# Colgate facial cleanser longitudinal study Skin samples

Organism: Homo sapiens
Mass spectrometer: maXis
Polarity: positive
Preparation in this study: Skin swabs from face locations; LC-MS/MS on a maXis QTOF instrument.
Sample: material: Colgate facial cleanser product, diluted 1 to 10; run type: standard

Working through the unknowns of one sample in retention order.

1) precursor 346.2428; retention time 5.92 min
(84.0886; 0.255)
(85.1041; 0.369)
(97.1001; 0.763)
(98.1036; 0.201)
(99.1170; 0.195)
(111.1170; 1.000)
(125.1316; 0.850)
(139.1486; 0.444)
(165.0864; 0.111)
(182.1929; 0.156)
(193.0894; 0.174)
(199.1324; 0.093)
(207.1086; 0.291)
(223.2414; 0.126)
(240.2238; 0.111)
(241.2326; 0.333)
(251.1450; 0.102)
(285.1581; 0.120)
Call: Ion formula probably C18H36NO3S+. This scan alone may not settle the call. Estimated probability 0.78.
Peaks: 251.1450 = C15H23OS+ | 223.2414 = C16H31+ | 199.1324 = C11H19O3+ | 193.0894 = C8H17O3S+ | 139.1486 = C10H19+ | 125.1316 = C9H17+ | 111.1170 = C8H15+ | 99.1170 = C7H15+ | 97.1001 = C7H13+

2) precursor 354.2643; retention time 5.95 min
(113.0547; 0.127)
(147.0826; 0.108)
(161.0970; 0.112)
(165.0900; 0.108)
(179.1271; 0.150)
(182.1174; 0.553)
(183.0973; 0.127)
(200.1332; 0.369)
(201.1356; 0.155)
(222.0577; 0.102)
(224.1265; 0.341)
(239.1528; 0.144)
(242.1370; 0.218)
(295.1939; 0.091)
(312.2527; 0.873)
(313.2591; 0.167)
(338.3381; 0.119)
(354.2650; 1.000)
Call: Ion formula probably C20H36NO4+. This scan alone may not settle the call. Estimated probability 0.79.
Peaks: 354.2650 = precursor | 312.2527 = C18H34NO3+ | 242.1370 = C12H20NO4+ | 224.1265 = C12H18NO3+ | 182.1174 = C10H16NO2+ | 179.1271 = C8H19O4+ | 165.0900 = C10H13O2+ | 161.0970 = C11H13O+

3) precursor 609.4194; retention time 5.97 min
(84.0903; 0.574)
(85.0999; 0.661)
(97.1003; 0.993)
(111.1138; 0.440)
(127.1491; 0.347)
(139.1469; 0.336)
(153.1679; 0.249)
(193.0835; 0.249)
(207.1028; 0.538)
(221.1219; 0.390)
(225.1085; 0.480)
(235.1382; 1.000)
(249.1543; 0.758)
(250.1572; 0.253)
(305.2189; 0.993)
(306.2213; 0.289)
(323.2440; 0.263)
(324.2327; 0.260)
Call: By mass alone: 139.1469 C10H19+, 127.1491 C9H19+, 97.1003 C7H13+, 85.0999 C6H13+.

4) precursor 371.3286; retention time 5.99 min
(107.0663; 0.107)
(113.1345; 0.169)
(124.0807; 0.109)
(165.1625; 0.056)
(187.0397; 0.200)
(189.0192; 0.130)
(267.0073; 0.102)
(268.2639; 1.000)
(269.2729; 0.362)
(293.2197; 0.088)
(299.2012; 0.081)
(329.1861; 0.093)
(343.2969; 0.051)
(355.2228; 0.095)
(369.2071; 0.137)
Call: Ranked ion formulas (unconfirmed): C21H43N2O3+ (score 0.10, explains 49%).

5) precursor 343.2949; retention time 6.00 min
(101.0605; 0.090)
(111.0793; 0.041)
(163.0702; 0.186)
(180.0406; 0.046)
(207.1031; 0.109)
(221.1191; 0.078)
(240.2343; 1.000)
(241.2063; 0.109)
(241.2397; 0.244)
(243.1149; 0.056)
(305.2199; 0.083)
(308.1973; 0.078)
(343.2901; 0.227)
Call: Ion formula C19H39N2O3+; adduct and structure open. This scan alone may not settle the call.

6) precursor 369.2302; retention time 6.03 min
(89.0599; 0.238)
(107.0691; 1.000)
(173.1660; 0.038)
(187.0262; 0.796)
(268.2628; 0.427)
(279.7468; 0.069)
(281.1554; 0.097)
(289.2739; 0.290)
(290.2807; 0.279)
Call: Ion C17H37O6S+, likely [M+H]+ of C17H36O6S; structure open. Class: Organic sulfuric acids and derivatives. Estimated probability 0.84.
Peaks: 289.2739 = C17H37O3+ | 281.1554 = C16H25O2S+ | 187.0262 = C4H11O6S+ | 107.0691 = C4H11O3+ | 89.0599 = C4H9O2+
Structure candidates for C17H36O6S [M+H]+, most likely first: 2-(2-tridecoxyethoxy)ethyl hydrogen sulfate, CCCCCCCCCCCCCOCCOCCOS(=O)(=O)O, p=0.46 | 2-(2-tridecan-2-yloxyethoxy)ethyl hydrogen sulfate, CCCCCCCCCCCC(C)OCCOCCOS(=O)(=O)O, p=0.12 | none of these, p=0.42

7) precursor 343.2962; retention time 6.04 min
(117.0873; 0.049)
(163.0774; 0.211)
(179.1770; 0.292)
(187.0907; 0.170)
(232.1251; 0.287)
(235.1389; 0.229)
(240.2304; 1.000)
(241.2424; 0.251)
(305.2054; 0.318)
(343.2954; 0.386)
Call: Ion formula probably C19H39N2O3+. Much of the strong signal is not assigned to this ion.

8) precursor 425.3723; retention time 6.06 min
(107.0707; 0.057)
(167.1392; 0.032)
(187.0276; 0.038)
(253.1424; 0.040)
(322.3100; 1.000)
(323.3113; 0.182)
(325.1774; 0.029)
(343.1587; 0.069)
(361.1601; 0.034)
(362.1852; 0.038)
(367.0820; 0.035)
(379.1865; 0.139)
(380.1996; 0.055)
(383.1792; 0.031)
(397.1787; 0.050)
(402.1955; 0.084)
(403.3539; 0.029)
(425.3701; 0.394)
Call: Ion C25H49N2O3+, likely [M+H]+ of C25H48N2O3; structure open. This scan alone may not settle the call. Estimated probability 0.90.
Peaks: 425.3701 = precursor | 322.3100 = C21H40NO+ | 107.0707 = C4H11O3+
Structure candidates, most likely first: CCCCCCCCC=CCCCCCCCC(=O)NCCC[N+](C)(C)CC(=O)[O-] as [M+H]+, p=0.34 | CCCCCCCCC=CCCCCCCCC(=O)NCCC[N+](C)(C)CC(=O)O as [M]+, p=0.17 | CCCCCCC=CCCCCCCCCCC(=O)NCCC[N+](C)(C)CC(=O)[O-] as [M+H]+, p=0.05 | none of these, p=0.44

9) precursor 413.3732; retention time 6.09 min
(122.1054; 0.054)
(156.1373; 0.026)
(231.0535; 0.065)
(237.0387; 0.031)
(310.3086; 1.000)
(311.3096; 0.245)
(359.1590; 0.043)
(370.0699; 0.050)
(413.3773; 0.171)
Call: Ranked ion formulas (unconfirmed): C24H49N2O3+ (score 0.53, explains 42%). If right, neutral C24H48N2O3, [M+H]+.

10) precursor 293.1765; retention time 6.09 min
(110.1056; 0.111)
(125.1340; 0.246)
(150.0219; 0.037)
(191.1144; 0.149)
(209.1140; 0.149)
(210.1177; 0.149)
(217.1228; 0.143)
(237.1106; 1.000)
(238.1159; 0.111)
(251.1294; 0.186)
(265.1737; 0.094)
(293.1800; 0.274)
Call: Ion formula probably C17H25O4+. This scan alone may not settle the call. Estimated probability 0.69.
Peaks: 251.1294 = C14H19O4+ | 237.1106 = C13H17O4+ | 217.1228 = C14H17O2+

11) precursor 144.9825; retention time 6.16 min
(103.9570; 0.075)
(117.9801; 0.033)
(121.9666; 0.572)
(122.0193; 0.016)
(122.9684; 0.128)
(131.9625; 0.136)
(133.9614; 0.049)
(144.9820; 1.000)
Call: Ion formula probably C5H2N2NaS+. This scan alone may not settle the call.

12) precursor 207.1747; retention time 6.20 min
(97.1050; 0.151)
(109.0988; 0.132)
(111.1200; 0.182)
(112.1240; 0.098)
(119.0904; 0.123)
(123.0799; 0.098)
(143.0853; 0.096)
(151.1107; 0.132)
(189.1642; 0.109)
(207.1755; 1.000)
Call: Ion formula C14H23O+; adduct and structure open.

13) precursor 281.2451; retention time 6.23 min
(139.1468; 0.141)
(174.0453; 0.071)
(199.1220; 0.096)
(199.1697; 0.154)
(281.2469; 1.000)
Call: Ion formula C18H33O2+; adduct and structure open. This scan alone may not settle the call. Estimated probability 0.90.
Peaks: 281.2469 = precursor | 199.1697 = C12H23O2+ | 139.1468 = C10H19+

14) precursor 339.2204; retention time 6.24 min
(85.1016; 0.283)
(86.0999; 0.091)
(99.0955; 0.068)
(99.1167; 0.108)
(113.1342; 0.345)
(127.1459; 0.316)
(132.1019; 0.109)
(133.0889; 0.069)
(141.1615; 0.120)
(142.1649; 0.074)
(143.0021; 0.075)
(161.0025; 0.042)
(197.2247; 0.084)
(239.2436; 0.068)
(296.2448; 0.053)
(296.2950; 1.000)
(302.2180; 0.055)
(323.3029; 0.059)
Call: Ion formula probably C16H35O5S+. This scan alone may not settle the call. Much of the strong signal is not assigned to this ion.

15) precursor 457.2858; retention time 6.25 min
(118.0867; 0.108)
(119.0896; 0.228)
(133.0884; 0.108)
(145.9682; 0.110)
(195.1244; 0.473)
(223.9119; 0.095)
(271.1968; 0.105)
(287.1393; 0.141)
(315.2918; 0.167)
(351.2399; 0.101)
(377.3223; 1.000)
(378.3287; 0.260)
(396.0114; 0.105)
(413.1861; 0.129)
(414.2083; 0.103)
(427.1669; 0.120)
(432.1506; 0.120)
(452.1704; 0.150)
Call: Neutral losses: HPO3 to 377.3223. By mass alone: 118.0867 C5H12NO2+.

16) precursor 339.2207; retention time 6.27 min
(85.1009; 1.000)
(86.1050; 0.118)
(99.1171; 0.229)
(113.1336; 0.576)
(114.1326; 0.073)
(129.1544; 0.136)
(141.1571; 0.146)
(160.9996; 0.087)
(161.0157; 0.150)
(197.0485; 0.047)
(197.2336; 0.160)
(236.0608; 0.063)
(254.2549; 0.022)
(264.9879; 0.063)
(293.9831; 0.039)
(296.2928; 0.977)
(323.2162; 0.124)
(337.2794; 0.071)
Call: Ion formula probably C16H35O5S+. This scan alone may not settle the call.

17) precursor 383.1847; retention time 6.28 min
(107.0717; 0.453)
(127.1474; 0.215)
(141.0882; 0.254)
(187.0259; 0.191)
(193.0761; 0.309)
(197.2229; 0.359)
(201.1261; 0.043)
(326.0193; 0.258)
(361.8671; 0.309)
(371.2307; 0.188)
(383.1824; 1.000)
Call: Ion formula probably C21H28NaO5+. This scan alone may not settle the call.

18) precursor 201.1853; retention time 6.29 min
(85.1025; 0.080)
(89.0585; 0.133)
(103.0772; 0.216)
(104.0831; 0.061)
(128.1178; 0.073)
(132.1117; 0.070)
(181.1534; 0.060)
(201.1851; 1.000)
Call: Ion formula C12H25O2+; adduct and structure open. This scan alone may not settle the call.

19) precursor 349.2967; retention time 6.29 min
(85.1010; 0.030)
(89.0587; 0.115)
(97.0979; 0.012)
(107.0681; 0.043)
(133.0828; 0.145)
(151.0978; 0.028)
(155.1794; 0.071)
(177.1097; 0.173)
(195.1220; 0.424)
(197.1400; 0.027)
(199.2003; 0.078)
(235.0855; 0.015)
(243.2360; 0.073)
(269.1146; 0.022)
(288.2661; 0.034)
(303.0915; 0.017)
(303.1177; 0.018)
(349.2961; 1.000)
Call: Ion C19H41O5+, likely [M+H]+ of C19H40O5; structure open. This scan alone may not settle the call. Estimated probability 0.85.
Peaks: 349.2961 = precursor | 195.1220 = C8H19O5+ | 155.1794 = C11H23+ | 85.1010 = C6H13+
Structure candidates for C19H40O5 [M+H]+, most likely first: 2-[2-[2-(2-undecoxyethoxy)ethoxy]ethoxy]ethanol, CCCCCCCCCCCOCCOCCOCCOCCO, p=0.28 | 2-[2-[2-[2-(3-methyldecoxy)ethoxy]ethoxy]ethoxy]ethanol, CCCCCCCC(C)CCOCCOCCOCCOCCO, p=0.07 | 2-[2-[2-[2-(2-methyldecoxy)ethoxy]ethoxy]ethoxy]ethanol, CCCCCCCCC(C)COCCOCCOCCOCCO, p=0.06 | 2-[2-[2-[2-(7-methyldecoxy)ethoxy]ethoxy]ethoxy]ethanol, CCCC(C)CCCCCCOCCOCCOCCOCCO, p=0.03 | 2-[2-[2-[2-(2-ethylnonoxy)ethoxy]ethoxy]ethoxy]ethanol, CCCCCCCC(CC)COCCOCCOCCOCCO, p=0.03 | none of these, p=0.53

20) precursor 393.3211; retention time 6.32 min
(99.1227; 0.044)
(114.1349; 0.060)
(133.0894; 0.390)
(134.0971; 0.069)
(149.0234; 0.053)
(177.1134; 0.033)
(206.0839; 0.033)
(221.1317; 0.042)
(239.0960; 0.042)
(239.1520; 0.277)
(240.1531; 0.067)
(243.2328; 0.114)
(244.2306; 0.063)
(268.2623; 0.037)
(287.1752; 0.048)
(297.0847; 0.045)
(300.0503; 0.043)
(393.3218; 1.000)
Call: Ion formula probably C21H45O6+. This scan alone may not settle the call.

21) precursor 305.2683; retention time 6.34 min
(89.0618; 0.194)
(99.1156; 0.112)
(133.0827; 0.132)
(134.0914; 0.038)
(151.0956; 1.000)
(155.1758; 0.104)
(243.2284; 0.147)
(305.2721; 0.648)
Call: By mass alone: 99.1156 C7H15+. Ranked ion formulas (unconfirmed): C17H37O4+ (score 0.42, explains 44%).

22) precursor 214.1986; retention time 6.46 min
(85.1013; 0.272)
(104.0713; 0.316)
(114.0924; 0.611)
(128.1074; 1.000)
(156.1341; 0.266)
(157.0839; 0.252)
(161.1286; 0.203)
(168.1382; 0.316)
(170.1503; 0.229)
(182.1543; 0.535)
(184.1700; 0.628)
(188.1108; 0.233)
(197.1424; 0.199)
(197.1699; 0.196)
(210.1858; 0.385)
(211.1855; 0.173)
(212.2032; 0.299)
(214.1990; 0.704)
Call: Unknown.

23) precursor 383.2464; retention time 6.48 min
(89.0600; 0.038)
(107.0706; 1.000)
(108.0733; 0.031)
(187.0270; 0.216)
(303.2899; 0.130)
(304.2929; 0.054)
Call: Likely 2-(2-tetradecoxyethoxy)ethyl hydrogen sulfate, CCCCCCCCCCCCCCOCCOCCOS(=O)(=O)O or a close isomer (C18H38O6S, [M+H]+). Class: Organic sulfuric acids and derivatives. Estimated probability 0.75.
Peaks: 303.2899 = C18H39O3+ | 187.0270 = C4H11O6S+ | 107.0706 = C4H11O3+
Structure candidates for C18H38O6S [M+H]+, most likely first: 2-(2-tetradecoxyethoxy)ethyl hydrogen sulfate, CCCCCCCCCCCCCCOCCOCCOS(=O)(=O)O, p=0.75 | none of these, p=0.25

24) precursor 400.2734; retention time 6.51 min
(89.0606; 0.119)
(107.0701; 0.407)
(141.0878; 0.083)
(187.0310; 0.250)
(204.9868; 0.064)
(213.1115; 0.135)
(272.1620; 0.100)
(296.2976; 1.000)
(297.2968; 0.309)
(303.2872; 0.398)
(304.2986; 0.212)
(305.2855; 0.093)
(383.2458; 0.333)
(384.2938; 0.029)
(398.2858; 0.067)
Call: Ion C18H42NO6S+, likely [M+NH4]+ of C18H38O6S; structure open.

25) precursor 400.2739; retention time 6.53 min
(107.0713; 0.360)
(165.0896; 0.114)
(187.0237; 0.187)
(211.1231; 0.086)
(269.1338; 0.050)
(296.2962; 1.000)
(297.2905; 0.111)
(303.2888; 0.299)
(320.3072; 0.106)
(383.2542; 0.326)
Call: Ion formula probably C18H42NO6S+. This scan alone may not settle the call.
